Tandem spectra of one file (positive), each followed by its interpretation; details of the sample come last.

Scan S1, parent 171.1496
dominant: 72.0451 [C3H6NO+ (loss of C6H13N)] / 89.0716 [C3H9N2O+ (loss of C6H10)] / 171.1496 [precursor] | intermediate: 83.0863 [C6H11+ (loss of C3H8N2O)] | minor: 55.0550 [C4H7+] / 148.9776
Assignment: Ion C9H19N2O+, likely [M+H]+ of C9H18N2O; structure open. Elutes at 670 s.
Ranked candidates for C9H18N2O [M+H]+: 3-Cyclohexyl-1,1-dimethylurea, CN(C)C(=O)NC1CCCCC1: 0.24; other: 0.76

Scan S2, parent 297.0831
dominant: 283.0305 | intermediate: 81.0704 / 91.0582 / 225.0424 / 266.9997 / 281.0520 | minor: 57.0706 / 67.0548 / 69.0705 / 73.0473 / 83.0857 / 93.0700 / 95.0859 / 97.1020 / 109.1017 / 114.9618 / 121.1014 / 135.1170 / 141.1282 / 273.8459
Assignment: By mass alone: 95.0859 C7H11+, 93.0700 C7H9+, 83.0857 C6H11+, 81.0704 C6H9+, 69.0705 C5H9+, 67.0548 C5H7+. Elutes at 678 s.

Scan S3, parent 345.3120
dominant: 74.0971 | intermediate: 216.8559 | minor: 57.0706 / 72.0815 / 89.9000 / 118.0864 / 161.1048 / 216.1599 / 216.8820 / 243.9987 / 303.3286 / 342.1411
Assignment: By mass alone: 118.0864 C5H12NO2+, 74.0971 C4H12N+, 72.0815 C4H10N+. Ranked ion formulas (unconfirmed): C19H41N2O3+, score 0.36. Elutes at 672 s.

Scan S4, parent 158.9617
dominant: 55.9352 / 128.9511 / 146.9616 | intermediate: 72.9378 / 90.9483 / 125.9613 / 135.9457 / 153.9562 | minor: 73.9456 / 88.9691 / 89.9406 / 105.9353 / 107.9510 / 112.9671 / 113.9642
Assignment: Reads as inorganic or metal-containing ion. Elutes at 689 s.

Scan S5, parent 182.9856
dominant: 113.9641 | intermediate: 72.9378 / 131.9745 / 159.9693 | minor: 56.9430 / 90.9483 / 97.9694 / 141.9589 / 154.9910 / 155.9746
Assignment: Reads as inorganic or metal-containing ion. Elutes at 689 s.

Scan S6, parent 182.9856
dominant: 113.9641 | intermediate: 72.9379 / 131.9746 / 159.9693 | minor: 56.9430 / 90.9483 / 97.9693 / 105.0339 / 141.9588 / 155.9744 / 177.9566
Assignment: Reads as inorganic or metal-containing ion. Elutes at 665 s.

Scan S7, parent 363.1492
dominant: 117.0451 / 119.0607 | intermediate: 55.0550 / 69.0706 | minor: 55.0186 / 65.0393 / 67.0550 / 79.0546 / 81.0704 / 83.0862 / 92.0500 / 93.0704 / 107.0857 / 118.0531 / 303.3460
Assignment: By mass alone: 119.0607 C7H7N2+, 117.0451 C7H5N2+, 93.0704 C7H9+, 83.0862 C6H11+, 81.0704 C6H9+, 79.0546 C6H7+, 69.0706 C5H9+, 65.0393 C5H5+, 55.0186 C3H3O+. Ranked ion formulas (unconfirmed): C17H23N4O3S+, score 0.47; C25H19N2O+, score 0.18. Elutes at 665 s.

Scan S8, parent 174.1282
dominant: 174.1281 [precursor] | intermediate: 132.0810 [C9H10N+ (loss of C3H6)] / 146.0967 [C10H12N+ (loss of C2H4)] | minor: 57.0706 [C4H9+] / 72.9378 / 89.9641 / 90.9484 / 91.9041 / 106.0659 [C7H8N+ (loss of C5H8)] / 118.0656 [C8H8N+ (loss of C4H8)] / 119.0743 / 125.0734 / 131.0731 [C9H9N+•] / 134.0972 [C9H12N+ (loss of C3H4)] / 135.9695 / 144.0811 [C10H10N+ (loss of C2H6)] / 145.0892 [C10H11N+•] / 148.9773 / 158.0968 [C11H12N+ (loss of CH4)] / 159.1046 [C11H13N+•] / 169.0350 / 172.1125
Assignment: [M+H]+ of C12H15N, probably 2,2,4-Trimethyl-1,2-dihydroquinoline, CC1=CC(C)(C)Nc2ccccc21. Elutes at 692 s.
Ranked candidates for C12H15N [M+H]+: 2,2,4-Trimethyl-1,2-dihydroquinoline, CC1=CC(C)(C)Nc2ccccc21: 0.83; other: 0.17

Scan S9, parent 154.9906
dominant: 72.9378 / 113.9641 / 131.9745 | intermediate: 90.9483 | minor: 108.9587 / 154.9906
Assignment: Reads as inorganic or metal-containing ion. Elutes at 667 s.

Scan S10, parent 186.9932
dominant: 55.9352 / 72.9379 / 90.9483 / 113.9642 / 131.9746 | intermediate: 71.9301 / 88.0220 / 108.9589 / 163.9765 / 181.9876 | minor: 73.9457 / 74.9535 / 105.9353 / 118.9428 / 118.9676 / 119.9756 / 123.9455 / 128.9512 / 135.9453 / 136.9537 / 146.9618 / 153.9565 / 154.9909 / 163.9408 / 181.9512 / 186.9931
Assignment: Reads as inorganic or metal-containing ion. Elutes at 675 s.

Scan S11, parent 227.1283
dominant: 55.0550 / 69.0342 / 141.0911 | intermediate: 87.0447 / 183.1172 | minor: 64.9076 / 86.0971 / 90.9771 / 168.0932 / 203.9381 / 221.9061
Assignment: By mass alone: 87.0447 C4H7O2+, 86.0971 C5H12N+, 69.0342 C4H5O+. Elutes at 670 s.

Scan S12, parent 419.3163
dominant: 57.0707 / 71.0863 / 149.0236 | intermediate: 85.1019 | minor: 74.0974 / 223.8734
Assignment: By mass alone: 149.0236 C8H5O3+, 85.1019 C6H13+, 71.0863 C5H11+. Commonly read as 149.0236 (phthalate), though other structures fit. Elutes at 692 s.

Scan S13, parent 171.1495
dominant: 72.0451 [C3H6NO+ (loss of C6H13N)] / 89.0716 [C3H9N2O+ (loss of C6H10)] / 171.1495 [precursor] | intermediate: 83.0862 [C6H11+ (loss of C3H8N2O)] / 148.9772 | minor: 55.0551 [C4H7+]
Assignment: Ion C9H19N2O+, likely [M+H]+ of C9H18N2O; structure open. Elutes at 698 s.
Ranked candidates for C9H18N2O [M+H]+: 3-Cyclohexyl-1,1-dimethylurea, CN(C)C(=O)NC1CCCCC1: 0.24; other: 0.76

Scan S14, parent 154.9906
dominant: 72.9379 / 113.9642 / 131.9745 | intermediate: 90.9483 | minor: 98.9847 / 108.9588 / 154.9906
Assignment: Reads as inorganic or metal-containing ion. Elutes at 690 s.

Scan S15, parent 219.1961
dominant: 57.0707 [C4H9+] / 89.0605 | intermediate: 55.0550 [C4H7+] / 83.0862 [C6H11+] / 101.0967 [C6H13O+] / 123.0243 / 187.0874 / 203.1437 | minor: 62.9649 / 81.0703 [C6H9+] / 96.9410 / 107.0708 [C4H11O3+] / 119.0864 / 158.9253 / 161.1325 / 187.1383
Assignment: Ion C12H27O3+, likely [M+H]+ of C12H26O3; structure open. Likely class: Organooxygen compounds. Elutes at 673 s.
Ranked candidates for C12H26O3 [M+H]+: 1-[2-(2-butoxyethoxy)ethoxy]butane, CCCCOCCOCCOCCCC: 0.36; other: 0.64

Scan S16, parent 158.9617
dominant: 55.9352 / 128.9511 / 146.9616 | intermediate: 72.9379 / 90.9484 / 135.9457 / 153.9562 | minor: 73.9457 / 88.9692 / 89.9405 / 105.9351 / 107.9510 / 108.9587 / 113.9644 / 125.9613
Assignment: Reads as inorganic or metal-containing ion. Elutes at 656 s.

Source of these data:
MS platform: Q Exactive HF
Study design: Method validation of native metabolomics, where chymotrypsin is infused post-column to detect protein-small molecule binding. Runs include a cyanobacterial crude extract, blanks, QC and standards or purified compounds tested for binding.
Run type: standard
Dataset: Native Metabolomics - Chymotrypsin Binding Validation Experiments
